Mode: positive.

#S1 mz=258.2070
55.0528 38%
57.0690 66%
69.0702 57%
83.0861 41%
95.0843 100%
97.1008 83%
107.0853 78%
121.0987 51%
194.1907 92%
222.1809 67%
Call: Ion C14H28NO3+, likely [M+H]+ of C14H27NO3; structure open. Likely class: Fatty Acyls. RT 1344 s.
Assigned peaks: 55.0528: C4H7+; 57.0690: C4H9+; 69.0702: C5H9+; 83.0861: C6H11+; 95.0843: C7H11+; 97.1008: C7H13+; 107.0853: C8H11+; 194.1907: C13H24N+ (CH2O2 + H2O lost)
Candidates for C14H27NO3 [M+H]+, with the chance of each: 12% 14-amino-14-oxotetradecanoic acid, NC(=O)CCCCCCCCCCCCC(=O)O (in silico); 88% none of these

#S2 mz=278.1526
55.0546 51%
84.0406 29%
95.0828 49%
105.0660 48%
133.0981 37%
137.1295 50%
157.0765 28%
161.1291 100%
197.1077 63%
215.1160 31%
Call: Tentative composition C14H25KNO2+. Another ion of the same compound would help confirm this. Much of the strong signal is not assigned to this ion. RT 1344 s.

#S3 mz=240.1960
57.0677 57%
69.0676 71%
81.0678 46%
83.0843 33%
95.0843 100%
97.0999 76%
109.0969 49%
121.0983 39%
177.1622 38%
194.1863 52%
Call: Composition C14H26NO2+; not identified further. Much of the strong signal is not assigned to this ion. RT 1345 s.

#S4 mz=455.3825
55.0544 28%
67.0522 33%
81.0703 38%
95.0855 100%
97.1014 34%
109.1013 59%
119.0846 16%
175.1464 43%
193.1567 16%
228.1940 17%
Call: Fragments with one fitting formula: 109.1013 C8H13+, 97.1014 C7H13+, 95.0855 C7H11+, 81.0703 C6H9+, 55.0544 C4H7+. Tentative formulas, best first: C26H51N2O4+ (80% of fragment height). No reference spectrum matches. RT 1347 s.

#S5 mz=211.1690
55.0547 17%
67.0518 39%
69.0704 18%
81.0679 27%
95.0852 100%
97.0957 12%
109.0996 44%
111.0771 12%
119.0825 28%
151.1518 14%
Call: Tentatively the lipid FA 13:1;O (C13H24O3, [M+H-H2O]+). RT 1351 s.
Assigned peaks: 55.0547: C4H7+; 69.0704: C5H9+; 81.0679: C6H9+; 95.0852: C7H11+; 109.0996: C8H13+

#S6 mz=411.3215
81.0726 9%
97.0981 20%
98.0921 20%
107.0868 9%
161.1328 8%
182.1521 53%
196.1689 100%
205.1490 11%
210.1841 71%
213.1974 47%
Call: Tentative composition C23H43N2O4+. This scan alone may not settle the call. RT 1352 s.
Assigned peaks: 161.1328: C12H17+; 182.1521: C11H20NO+; 196.1689: C12H22NO+; 210.1841: C13H24NO+

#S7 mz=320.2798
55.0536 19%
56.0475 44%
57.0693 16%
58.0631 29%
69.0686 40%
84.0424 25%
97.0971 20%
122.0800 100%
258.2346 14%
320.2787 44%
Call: Tentative composition C17H38NO4+. This scan alone may not settle the call. RT 1354 s.
Assigned peaks: 55.0536: C4H7+; 57.0693: C4H9+; 69.0686: C5H9+; 84.0424: C4H6NO+; 122.0800: C4H12NO3+; 320.2787: C17H38NO4+ precursor

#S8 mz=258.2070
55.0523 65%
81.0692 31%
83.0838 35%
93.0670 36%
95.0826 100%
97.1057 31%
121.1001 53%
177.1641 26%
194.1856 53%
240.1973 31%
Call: Tentative composition C14H28NO3+. Much of the strong signal is not assigned to this ion. RT 1358 s.

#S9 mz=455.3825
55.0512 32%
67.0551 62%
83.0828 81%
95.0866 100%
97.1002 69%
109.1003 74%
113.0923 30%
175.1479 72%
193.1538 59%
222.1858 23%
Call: Tentative composition C26H51N2O4+. This spectrum alone may not be enough to confirm it. RT 1360 s.
Assigned peaks: 67.0551: C5H7+; 95.0866: C7H11+; 97.1002: C7H13+; 109.1003: C8H13+; 175.1479: C13H19+; 193.1538: C8H21N2O3+; 222.1858: C14H24NO+

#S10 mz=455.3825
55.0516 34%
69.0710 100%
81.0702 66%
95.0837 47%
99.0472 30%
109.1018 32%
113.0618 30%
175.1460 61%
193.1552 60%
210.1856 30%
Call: Fragments with one fitting formula: 109.1018 C8H13+, 81.0702 C6H9+, 69.0710 C5H9+. Tentative formulas, best first: C26H51N2O4+ (70% of fragment height). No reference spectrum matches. RT 1361 s.

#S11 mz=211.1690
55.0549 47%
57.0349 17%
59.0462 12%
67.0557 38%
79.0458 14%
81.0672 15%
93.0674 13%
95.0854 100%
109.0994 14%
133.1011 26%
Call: Ion C13H23O2+, likely [M+H]+ of C13H22O2; structure open. RT 1364 s.
Assigned peaks: 55.0549: C4H7+; 57.0349: C3H5O+; 95.0854: C7H11+; 109.0994: C8H13+; 133.1011: C10H13+ (C3H10O2 lost)

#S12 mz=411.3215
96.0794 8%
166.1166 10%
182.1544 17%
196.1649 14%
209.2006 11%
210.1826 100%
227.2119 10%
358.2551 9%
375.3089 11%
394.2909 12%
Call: Tentative composition C23H43N2O4+. RT 1365 s.
Assigned peaks: 96.0794: C6H10N+; 182.1544: C11H20NO+; 209.2006: C13H25N2+; 210.1826: C13H24NO+; 227.2119: C13H27N2O+; 394.2909: C23H40NO4+ (NH3 lost)

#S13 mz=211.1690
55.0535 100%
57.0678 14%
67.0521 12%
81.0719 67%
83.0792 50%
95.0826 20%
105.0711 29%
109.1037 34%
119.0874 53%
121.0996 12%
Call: Composition C13H23O2+; not identified further. This scan alone may not settle the call. Much of the strong signal is not assigned to this ion. RT 1366 s.

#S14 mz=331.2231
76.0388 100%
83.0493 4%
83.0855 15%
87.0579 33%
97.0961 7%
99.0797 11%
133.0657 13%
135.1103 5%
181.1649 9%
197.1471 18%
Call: Tentative composition C16H31N2O5+. Likely class: Carboxylic acids and derivatives. RT 1366 s.
Assigned peaks: 76.0388: C2H6NO2+; 83.0493: C5H7O+; 83.0855: C6H11+; 99.0797: C6H11O+; 133.0657: C9H9O+

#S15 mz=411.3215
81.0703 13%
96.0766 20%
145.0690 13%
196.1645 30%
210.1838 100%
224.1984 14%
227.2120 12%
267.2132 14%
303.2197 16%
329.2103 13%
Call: Tentative composition C23H43N2O4+. This scan alone may not settle the call. RT 1376 s.
Assigned peaks: 81.0703: C6H9+; 210.1838: C13H24NO+; 224.1984: C14H26NO+; 227.2120: C13H27N2O+

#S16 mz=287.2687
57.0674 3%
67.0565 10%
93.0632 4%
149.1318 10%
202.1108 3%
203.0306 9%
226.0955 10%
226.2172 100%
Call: Tentative formulas, best first: C16H35N2O2+ (47% of fragment height). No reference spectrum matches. RT 1394 s.

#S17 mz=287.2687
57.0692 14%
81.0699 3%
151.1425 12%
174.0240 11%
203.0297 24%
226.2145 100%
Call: Fragments with one fitting formula: 57.0692 C4H9+. Tentative formulas, best first: C16H35N2O2+ (57% of fragment height). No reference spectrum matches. RT 1405 s.

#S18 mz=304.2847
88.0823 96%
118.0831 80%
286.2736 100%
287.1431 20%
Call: Tentative composition C17H38NO3+. Much of the strong signal is not assigned to this ion. RT 1411 s.

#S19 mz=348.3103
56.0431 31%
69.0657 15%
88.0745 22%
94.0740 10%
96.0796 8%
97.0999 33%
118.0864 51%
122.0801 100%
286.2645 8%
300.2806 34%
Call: Fragments with one fitting formula: 122.0801 C4H12NO3+, 118.0864 C5H12NO2+, 97.0999 C7H13+, 88.0745 C4H10NO+. No confident formula. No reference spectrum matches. RT 1413 s.

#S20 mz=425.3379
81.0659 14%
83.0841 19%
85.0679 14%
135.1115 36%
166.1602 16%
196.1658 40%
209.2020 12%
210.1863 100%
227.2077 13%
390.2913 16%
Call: Tentative composition C24H45N2O4+. This scan alone may not settle the call. RT 1429 s.
Assigned peaks: 83.0841: C6H11+; 135.1115: C5H15N2O2+; 209.2020: C13H25N2+; 210.1863: C13H24NO+

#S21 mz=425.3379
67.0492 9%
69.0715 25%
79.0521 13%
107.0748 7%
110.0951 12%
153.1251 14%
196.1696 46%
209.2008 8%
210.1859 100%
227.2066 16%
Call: Tentative composition C24H45N2O4+. This scan alone may not settle the call. RT 1431 s.
Assigned peaks: 110.0951: C7H12N+; 153.1251: C10H17O+; 196.1696: C12H22NO+; 209.2008: C13H25N2+; 210.1859: C13H24NO+

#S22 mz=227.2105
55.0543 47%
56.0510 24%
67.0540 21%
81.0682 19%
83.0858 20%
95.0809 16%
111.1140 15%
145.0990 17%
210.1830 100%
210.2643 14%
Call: Ion C13H27N2O+, likely [M+H]+ of C13H26N2O; structure open. RT 1440 s.
Assigned peaks: 55.0543: C4H7+; 67.0540: C5H7+; 81.0682: C6H9+; 83.0858: C6H11+; 210.1830: C13H24NO+ (NH3 lost)

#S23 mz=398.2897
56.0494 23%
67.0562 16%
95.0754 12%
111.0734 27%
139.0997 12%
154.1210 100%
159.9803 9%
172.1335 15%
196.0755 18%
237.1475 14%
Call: Tentative composition C22H40NO5+. This scan alone may not settle the call. RT 1440 s.
Assigned peaks: 56.0494: C3H6N+; 154.1210: C9H16NO+; 172.1335: C9H18NO2+; 237.1475: C14H21O3+

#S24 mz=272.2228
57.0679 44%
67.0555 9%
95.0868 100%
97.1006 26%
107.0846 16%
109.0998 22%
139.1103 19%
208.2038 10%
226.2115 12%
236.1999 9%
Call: Ion C15H30NO3+, likely [M+H]+ of C15H29NO3; structure open. RT 1451 s.

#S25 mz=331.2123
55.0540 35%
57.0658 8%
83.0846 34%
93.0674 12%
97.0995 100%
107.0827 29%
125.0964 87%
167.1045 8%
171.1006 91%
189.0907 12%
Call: Ion C17H31O6+, likely [M+H]+ of C17H30O6; structure open. RT 1456 s.
Assigned peaks: 55.0540: C4H7+; 83.0846: C6H11+; 97.0995: C7H13+; 125.0964: C8H13O+; 167.1045: C10H15O2+; 171.1006: C9H15O3+
Candidates for C17H30O6 [M+H]+, with the chance of each: 11% O=C(O)CCCCCCCOC(=O)CCCCCCCC(=O)O (in silico); 89% none of these

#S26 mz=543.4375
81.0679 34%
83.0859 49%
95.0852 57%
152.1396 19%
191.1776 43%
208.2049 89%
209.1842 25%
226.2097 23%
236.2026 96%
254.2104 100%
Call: Tentative composition C30H59N2O6+. RT 1463 s.
Assigned peaks: 81.0679: C6H9+; 83.0859: C6H11+; 95.0852: C7H11+; 191.1776: C14H23+; 208.2049: C14H26N+; 254.2104: C15H28NO2+

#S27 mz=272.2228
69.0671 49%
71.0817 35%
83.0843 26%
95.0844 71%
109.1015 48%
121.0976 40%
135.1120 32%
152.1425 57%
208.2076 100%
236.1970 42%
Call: Composition C15H30NO3+; not identified further. This scan alone may not settle the call. RT 1477 s.

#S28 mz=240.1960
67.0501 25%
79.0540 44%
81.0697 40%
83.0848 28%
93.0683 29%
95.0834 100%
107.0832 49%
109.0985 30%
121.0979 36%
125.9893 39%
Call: Composition C14H26NO2+; not identified further. Much of the strong signal is not assigned to this ion. RT 1477 s.

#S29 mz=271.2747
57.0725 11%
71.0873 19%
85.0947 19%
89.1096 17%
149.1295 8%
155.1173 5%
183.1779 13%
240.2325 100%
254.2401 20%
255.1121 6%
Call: Ion C16H35N2O+, likely [M+H]+ of C16H34N2O; structure open. This scan alone may not settle the call. RT 1480 s.
Assigned peaks: 240.2325: C15H30NO+ (CH5N lost)

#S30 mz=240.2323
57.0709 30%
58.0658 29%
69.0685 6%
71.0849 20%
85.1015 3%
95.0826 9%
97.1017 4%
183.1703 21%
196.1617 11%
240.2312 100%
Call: Ion C15H30NO+, likely [M+H]+ of C15H29NO; structure open. RT 1490 s.
Assigned peaks: 57.0709: C4H9+; 58.0658: C3H8N+; 69.0685: C5H9+; 71.0849: C5H11+; 85.1015: C6H13+; 97.1017: C7H13+; 240.2312: C15H30NO+ precursor

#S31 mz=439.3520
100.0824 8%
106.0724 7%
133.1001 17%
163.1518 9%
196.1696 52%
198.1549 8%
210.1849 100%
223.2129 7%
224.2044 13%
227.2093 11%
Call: Tentative composition C25H47N2O4+. This scan alone may not settle the call. RT 1496 s.
Assigned peaks: 133.1001: C10H13+; 196.1696: C12H22NO+; 210.1849: C13H24NO+; 227.2093: C13H27N2O+

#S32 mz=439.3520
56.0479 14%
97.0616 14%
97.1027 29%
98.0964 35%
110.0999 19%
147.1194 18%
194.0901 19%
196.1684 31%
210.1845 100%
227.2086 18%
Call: Tentative composition C25H47N2O4+. This scan alone may not settle the call. RT 1498 s.
Assigned peaks: 56.0479: C3H6N+; 98.0964: C6H12N+; 196.1684: C12H22NO+; 210.1845: C13H24NO+; 227.2086: C13H27N2O+

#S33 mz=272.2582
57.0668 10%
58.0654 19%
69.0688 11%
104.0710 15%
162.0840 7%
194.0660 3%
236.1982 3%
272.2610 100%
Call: Fragments with one fitting formula: 104.0710 C4H10NO2+, 69.0688 C5H9+, 58.0654 C3H8N+. Tentative formulas, best first: C16H34NO2+ (56% of fragment height). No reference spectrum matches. RT 1514 s.

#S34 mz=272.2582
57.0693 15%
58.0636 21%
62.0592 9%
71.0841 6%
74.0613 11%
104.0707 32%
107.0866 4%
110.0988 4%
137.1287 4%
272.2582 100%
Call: Likely 2-(Dodecyldimethylammonio)acetate, CCCCCCCCCCCC[N+](C)(C)CC(=O)[O-] or a close isomer (C16H33NO2, [M+H]+). Likely class: Carboxylic acids and derivatives. RT 1515 s.
Assigned peaks: 57.0693: C4H9+; 58.0636: C3H8N+; 62.0592: C2H8NO+; 71.0841: C5H11+; 74.0613: C3H8NO+; 104.0707: C4H10NO2+; 107.0866: C8H11+; 272.2582: C16H34NO2+ precursor
Candidates for C16H33NO2 [M+H]+, with the chance of each: 80% 2-(Dodecyldimethylammonio)acetate, CCCCCCCCCCCC[N+](C)(C)CC(=O)[O-]; 20% none of these

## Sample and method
Organism: Vibrio cholerae
Acquired on: 6530A Q-TOF LC/MS
Preparation in this study: Cells washed with PBS, extracted with methanol:acetonitrile:ethyl acetate (1:1:1) by sonication, resuspended in water:acetonitrile 80:20. Nano-LC C18 with Q-TOF 6530 in positive mode, data-dependent MS2.
Medium: Lysogeny Broth
Strain: O1 El Tor A1552 smooth variant
Project: Vibrio cholerae in planktonic and biofilm growth modes exposed to Ag nanoparticles
